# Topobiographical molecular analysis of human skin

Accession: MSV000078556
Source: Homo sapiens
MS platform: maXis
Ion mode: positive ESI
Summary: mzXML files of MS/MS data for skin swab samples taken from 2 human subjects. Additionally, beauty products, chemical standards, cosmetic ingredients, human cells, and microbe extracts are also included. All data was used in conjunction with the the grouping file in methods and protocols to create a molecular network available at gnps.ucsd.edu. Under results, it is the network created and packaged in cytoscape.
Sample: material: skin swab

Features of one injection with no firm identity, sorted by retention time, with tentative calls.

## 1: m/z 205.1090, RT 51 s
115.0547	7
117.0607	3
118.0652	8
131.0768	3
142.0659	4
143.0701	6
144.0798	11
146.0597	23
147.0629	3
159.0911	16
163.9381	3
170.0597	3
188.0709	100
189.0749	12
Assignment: Tentative composition C10H13N4O+. This ion alone may not settle the call.

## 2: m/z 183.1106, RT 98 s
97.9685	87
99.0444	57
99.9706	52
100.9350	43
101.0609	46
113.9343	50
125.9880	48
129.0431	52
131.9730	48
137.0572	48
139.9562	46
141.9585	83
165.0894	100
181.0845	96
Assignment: Tentative composition C9H15N2O2+. Possibly formed in the source.

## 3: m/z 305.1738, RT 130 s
107.0470	14 C7H7O+
109.0661	14
122.0355	25
137.0600	100 C8H9O2+
138.0653	40
151.0775	14
165.0670	29 C13H9+
205.8194	14
210.0595	14
213.0960	14
245.9016	15
255.0894	17
272.0653	15
273.1150	15
Assignment: Likely formula C18H24O4 ([M+H]+, ion C18H25O4+). This scan alone may not settle the call.

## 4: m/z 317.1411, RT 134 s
149.0595	17 C9H9O2+
150.0653	6
170.0598	5
171.0995	100 C9H15O3+
177.0527	4 C10H9O3+
182.0554	5
194.0590	7
197.0806	10 C10H13O4+
209.0802	4 C11H13O4+
221.0825	4
227.0911	16 C11H15O5+
251.0903	8 C13H15O5+
263.0900	13 C14H15O5+
281.1038	7
Assignment: Tentative composition C18H21O5+. This scan alone may not settle the call.

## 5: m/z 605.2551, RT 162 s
173.0569	49
235.0926	45
249.1037	41
250.1111	41
251.1264	49
263.0542	43
265.1026	45
265.1482	41
365.1343	100 C20H22NaO5+
367.1648	43
429.0513	43
430.6878	49
523.2642	43
602.2195	43
Assignment: Tentative composition C29H42NaO12+. This ion alone may not settle the call.

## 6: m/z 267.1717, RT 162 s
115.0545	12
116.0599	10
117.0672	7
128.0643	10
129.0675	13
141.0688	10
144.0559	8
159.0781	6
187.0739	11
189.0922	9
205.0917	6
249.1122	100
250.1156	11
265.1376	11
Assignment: Probably not a sample metabolite as such: calcium adduct ion, CaC13H27N2O+.

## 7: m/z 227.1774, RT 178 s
109.1002	100 C8H13+
110.1033	15
121.1032	21
123.0809	56 C8H11O+
125.0942	46 C8H13O+
127.0757	23 C7H11O2+
127.1114	69 C8H15O+
133.1004	25 C10H13+
137.0990	16
149.1334	39 C11H17+
151.1100	75 C10H15O+
167.1428	15 C11H19O+
191.1423	18
209.1539	85
Assignment: Tentative composition C12H23N2O2+. This scan alone may not settle the call.

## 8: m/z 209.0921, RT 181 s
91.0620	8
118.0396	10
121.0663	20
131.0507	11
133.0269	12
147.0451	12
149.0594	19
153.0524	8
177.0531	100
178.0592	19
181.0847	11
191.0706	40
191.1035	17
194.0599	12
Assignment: Tentative composition C10H13N2O3+. This scan alone may not settle the call.

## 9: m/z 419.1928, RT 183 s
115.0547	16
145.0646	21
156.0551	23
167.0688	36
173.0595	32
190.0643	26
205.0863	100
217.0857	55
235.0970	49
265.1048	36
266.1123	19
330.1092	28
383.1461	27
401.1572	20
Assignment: Reads as metal adduct ion.

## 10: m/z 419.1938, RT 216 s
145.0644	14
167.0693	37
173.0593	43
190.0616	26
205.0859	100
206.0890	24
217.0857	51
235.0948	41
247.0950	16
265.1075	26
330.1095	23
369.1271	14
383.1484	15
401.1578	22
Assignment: Reads as metal adduct ion.

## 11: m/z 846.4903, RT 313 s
107.0851	6 C8H11+
119.0857	36 C9H11+
120.0906	6
129.0542	3
135.0803	17 C9H11O+
136.0820	6
281.1387	7 C16H17N4O+
303.1236	3
415.2116	74
416.2145	17
432.2401	24
433.2408	11
437.1937	100
438.1965	18
Assignment: Tentatively Asimadoline, CN(C(=O)C(c1ccccc1)c1ccccc1)C(CN1CCC(O)C1)c1ccccc1 or a related isomer (C27H30N2O2, [2M+NH4]+). This ion alone may not settle the call.

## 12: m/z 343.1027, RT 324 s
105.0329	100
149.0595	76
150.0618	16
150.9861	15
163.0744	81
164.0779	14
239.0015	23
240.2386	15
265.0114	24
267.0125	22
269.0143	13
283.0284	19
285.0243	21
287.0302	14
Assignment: Probably not a sample metabolite as such: calcium adduct ion, CaC18H23O2S+.

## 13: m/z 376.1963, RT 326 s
104.9775	5
105.0330	20 C7H5O+
109.0662	5
115.0384	5 C5H7O3+
148.0722	5
149.0597	100 C9H9O2+
149.1302	5 C11H17+
150.0648	11
189.0588	6
191.1778	5 C14H23+
223.1315	5 C13H19O3+
280.2256	6
332.6903	9
374.3307	11
Assignment: Likely formula C17H26O8 ([M+NH4]+, ion C17H30NO8+).
Ranked candidates for C17H26O8 [M+NH4]+: O=C(OCCOCCOCCOCCOCCOO)c1ccccc1 (in silico) (0.11) | other (0.89)

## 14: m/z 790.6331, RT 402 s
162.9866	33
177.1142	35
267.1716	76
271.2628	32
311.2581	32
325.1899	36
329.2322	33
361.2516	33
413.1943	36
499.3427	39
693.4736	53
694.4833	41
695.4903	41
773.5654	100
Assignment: Tentative composition C44H89NO8P+.

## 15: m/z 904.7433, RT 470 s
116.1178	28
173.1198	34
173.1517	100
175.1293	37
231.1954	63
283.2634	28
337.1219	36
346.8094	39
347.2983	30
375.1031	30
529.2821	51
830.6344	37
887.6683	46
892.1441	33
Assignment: Tentative composition C58H98NO6+. This scan alone may not settle the call.

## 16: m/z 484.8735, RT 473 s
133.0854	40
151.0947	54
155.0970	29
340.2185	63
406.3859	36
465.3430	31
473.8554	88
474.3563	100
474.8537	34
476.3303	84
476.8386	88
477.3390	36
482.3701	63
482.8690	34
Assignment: Reads as inorganic or metal-containing ion. This scan alone may not settle the call.

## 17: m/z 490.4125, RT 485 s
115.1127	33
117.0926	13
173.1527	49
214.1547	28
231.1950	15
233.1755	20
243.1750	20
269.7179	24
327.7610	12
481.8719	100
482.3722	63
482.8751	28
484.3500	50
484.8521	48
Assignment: Tentative composition C27H56NO6+. This scan alone may not settle the call. Some main peaks are unassigned, so the spectrum may be mixed.

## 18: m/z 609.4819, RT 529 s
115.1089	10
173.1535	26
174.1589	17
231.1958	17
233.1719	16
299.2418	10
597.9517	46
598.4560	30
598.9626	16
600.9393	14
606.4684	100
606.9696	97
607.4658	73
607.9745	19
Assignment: Tentative composition C35H65N2O6+. This ion alone may not settle the call.

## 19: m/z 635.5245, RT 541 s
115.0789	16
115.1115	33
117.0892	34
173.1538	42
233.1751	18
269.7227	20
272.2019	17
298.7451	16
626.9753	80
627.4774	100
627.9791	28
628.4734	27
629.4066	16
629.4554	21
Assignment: Tentative composition C39H71O6+. This scan alone may not settle the call.

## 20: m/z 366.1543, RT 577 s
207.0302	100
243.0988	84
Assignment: Tentative composition C16H25NNaO7+. This ion alone may not settle the call.

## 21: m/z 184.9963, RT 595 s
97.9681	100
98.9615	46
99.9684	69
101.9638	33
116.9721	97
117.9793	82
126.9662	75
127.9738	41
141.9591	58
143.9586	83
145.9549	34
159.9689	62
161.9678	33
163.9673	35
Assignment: Reads as inorganic or metal-containing ion.
